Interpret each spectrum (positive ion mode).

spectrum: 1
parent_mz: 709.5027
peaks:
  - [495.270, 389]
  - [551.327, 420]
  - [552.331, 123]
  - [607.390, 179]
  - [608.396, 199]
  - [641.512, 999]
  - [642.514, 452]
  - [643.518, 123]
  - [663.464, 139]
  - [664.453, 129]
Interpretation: Best ion formula, uncertain: C37H74O10P+. This ion alone may not settle the call. Retention 637 s.

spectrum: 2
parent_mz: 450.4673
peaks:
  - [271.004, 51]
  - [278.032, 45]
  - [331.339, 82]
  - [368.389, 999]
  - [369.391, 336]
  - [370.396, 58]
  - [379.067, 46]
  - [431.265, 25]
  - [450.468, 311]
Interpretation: Likely formula C30H59NO ([M+H]+, ion C30H60NO+). Likely class: Fatty Acyls. (p = 0.79). Retention 637 s.
Peak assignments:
m/z 368.389 C24H50NO+ (loss of C6H10)
m/z 450.468 C30H60NO+ precursor

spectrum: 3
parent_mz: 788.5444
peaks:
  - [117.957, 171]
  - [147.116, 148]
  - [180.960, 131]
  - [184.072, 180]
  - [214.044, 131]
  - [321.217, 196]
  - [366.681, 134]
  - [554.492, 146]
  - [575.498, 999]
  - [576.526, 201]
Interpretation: A weak lead: PS 36:2, C42H78NO10P, [M+H]+. (p = 0.57). Retention 645 s.
Peak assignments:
m/z 147.116 C11H15+
m/z 184.072 C5H15NO4P+
m/z 321.217 C16H34O4P+
m/z 554.492 C37H64NO2+

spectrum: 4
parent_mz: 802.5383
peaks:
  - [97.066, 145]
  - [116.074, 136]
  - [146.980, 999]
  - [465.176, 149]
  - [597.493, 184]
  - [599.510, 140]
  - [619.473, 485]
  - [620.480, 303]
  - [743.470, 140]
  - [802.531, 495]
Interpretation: Losses from the precursor: C3H9N to 743.470. By mass alone: 97.066 C6H9O+. Retention 647 s.

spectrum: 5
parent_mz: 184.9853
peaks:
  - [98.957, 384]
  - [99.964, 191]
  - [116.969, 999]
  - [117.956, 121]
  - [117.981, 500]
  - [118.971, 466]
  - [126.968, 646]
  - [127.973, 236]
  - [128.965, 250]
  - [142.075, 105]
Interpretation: Likely inorganic or metal-containing ion. (p = 0.80). Retention 648 s.

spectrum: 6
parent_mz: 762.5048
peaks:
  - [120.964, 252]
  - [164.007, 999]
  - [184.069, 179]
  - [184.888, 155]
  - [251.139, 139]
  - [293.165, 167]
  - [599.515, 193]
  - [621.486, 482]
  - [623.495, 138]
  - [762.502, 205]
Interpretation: Best ion formula, uncertain: C41H74NNaO8P+. (p = 0.74). Retention 658 s.
Peak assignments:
m/z 164.007 C6H5NaO4+•
m/z 599.515 C36H72O4P+
m/z 621.486 C39H66NaO4+
m/z 762.502 C41H74NNaO8P+ precursor

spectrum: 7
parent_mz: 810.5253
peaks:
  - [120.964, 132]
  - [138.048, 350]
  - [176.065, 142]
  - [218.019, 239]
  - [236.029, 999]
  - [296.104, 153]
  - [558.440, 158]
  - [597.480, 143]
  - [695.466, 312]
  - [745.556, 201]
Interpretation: Likely formula C42H78NO10P ([M+Na]+, ion C42H78NNaO10P+). Likely class: Glycerophospholipids. (p = 0.77). Retention 661 s.
Peak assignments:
m/z 218.019 C5H10NNaO5P+
m/z 236.029 C5H12NNaO6P+

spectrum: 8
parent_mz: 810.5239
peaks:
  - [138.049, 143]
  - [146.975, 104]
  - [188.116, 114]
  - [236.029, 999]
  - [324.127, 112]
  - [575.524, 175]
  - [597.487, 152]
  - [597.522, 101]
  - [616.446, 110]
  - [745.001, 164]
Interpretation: A weak lead: PS 36:2, C42H78NO10P, [M+Na]+. (p = 0.52). Retention 663 s.
Peak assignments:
m/z 236.029 C5H12NNaO6P+
m/z 575.524 C34H71O6+

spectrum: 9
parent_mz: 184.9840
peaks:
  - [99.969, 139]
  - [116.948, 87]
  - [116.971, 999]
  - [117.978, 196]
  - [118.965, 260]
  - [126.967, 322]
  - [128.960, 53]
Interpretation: Likely inorganic or metal-containing ion. (p = 0.80). Retention 663 s.

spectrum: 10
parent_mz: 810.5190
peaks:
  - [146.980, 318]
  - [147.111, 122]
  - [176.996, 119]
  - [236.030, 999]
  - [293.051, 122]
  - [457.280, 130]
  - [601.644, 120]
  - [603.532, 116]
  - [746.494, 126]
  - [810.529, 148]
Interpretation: Likely formula C42H78NO10P ([M+Na]+, ion C42H78NNaO10P+). A better scan would help confirm this. (p = 0.74). Retention 670 s.
Peak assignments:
m/z 146.980 C3HNO6+•
m/z 810.529 C42H78NNaO10P+ precursor

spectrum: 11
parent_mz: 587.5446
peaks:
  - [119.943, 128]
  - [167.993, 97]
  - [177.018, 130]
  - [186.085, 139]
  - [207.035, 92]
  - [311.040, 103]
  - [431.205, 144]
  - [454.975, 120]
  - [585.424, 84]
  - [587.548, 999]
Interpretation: Best ion formula, uncertain: C36H72N2NaO2+. This ion alone may not settle the call. Retention 686 s.

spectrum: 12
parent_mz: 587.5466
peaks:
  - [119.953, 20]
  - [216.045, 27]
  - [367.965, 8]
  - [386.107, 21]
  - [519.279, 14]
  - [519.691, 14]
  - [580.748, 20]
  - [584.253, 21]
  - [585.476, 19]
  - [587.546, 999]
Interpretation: Best ion formula, uncertain: C36H72N2NaO2+. This ion alone may not settle the call. Retention 688 s.

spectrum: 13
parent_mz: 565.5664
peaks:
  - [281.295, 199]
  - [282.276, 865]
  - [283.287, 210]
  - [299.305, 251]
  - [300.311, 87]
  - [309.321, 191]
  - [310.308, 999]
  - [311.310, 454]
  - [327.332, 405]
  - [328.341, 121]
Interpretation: Composition C36H73N2O2+; not identified further. A better scan would help confirm this. Some main peaks are unassigned, so the spectrum may be mixed. Retention 688 s.

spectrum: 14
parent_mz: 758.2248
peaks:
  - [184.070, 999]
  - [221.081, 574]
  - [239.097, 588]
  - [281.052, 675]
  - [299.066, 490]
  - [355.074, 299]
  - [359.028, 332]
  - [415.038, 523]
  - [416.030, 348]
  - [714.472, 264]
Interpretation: Likely siloxane background ion. A better scan would help confirm this. (p = 0.93). Retention 706 s.

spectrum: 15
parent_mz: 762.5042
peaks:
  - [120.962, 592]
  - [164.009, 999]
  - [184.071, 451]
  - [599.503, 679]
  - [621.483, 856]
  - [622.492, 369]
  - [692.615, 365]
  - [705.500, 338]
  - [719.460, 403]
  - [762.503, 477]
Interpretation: Best ion formula, uncertain: C41H74NNaO8P+. Likely class: Glycerophospholipids. (p = 0.74). Retention 727 s.
Peak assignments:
m/z 164.009 C2H8NNaO4P+
m/z 621.483 C39H66NaO4+
m/z 719.460 C39H69NaO8P+ (loss of C2H5N)
m/z 762.503 C41H74NNaO8P+ precursor

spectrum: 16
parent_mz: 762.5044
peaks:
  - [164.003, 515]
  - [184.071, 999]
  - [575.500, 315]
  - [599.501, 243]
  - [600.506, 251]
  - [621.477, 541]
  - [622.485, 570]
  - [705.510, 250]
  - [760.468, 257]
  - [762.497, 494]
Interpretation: Best ion formula, uncertain: C41H74NNaO8P+. Likely class: Glycerophospholipids. (p = 0.57). Retention 728 s.

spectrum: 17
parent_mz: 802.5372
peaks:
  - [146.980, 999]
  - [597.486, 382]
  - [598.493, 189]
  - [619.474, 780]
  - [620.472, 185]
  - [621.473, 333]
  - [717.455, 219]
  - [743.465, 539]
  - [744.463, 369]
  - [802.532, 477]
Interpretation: Best ion formula, uncertain: C44H78NNaO8P+. Likely class: Glycerophospholipids. A better scan would help confirm this. (p = 0.79). Retention 729 s.
Peak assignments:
m/z 743.465 C41H69NaO8P+ (loss of C3H9N)
m/z 744.463 C40H68NNaO8P+ (loss of C4H10)
m/z 802.532 C44H78NNaO8P+ precursor

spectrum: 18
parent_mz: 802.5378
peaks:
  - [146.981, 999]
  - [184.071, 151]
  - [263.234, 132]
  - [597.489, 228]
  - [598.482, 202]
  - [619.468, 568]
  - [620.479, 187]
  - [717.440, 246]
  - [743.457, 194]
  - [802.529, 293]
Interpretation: Best ion formula, uncertain: C46H77NO8P+. Retention 730 s.

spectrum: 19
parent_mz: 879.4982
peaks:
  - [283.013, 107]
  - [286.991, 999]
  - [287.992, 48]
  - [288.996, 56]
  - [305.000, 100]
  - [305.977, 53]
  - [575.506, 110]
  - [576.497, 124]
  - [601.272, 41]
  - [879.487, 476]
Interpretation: A weak lead: PI 36:5, C45H77O13P, [M+Na]+. (p = 0.57). Retention 732 s.
Peak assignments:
m/z 601.272 C27H47NaO11P+

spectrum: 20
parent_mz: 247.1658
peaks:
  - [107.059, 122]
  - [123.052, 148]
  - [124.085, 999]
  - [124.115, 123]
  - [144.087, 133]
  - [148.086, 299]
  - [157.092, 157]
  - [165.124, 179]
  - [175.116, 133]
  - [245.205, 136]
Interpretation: Composition C12H19N6+; not identified further. A better scan would help confirm this. Some main peaks are unassigned, so the spectrum may be mixed. Retention 737 s.

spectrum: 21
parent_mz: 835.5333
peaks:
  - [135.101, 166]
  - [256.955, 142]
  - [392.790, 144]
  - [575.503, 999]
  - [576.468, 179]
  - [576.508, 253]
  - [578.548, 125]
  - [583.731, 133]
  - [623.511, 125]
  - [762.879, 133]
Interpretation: Likely formula C43H79O13P ([M+H]+, ion C43H80O13P+). (p = 0.73). Retention 740 s.
Peak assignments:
m/z 135.101 C6H15O3+
m/z 256.955 CH6O13P+
m/z 575.503 C37H67O4+
m/z 576.468 C36H65O3P+•
m/z 623.511 C34H71O9+

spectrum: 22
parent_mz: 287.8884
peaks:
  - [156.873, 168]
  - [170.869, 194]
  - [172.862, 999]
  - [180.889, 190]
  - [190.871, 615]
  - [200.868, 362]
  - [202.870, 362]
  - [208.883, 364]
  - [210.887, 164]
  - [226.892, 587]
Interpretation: Best ion formula, uncertain: C4H5Cl2KNO5S+. A better scan would help confirm this. Retention 751 s.

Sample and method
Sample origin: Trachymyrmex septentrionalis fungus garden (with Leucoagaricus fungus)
Acquired on: maXis
Material: fungus garden
Health: healthy
Setting: Georgia (colony collection site)
Method: UPLC C18 reversed phase, maXis Q-TOF, ESI positive
Latitude and longitude as deposited: 33.08 N, 81.77 W
Extract: dichloromethane-methanol 2:1
Project: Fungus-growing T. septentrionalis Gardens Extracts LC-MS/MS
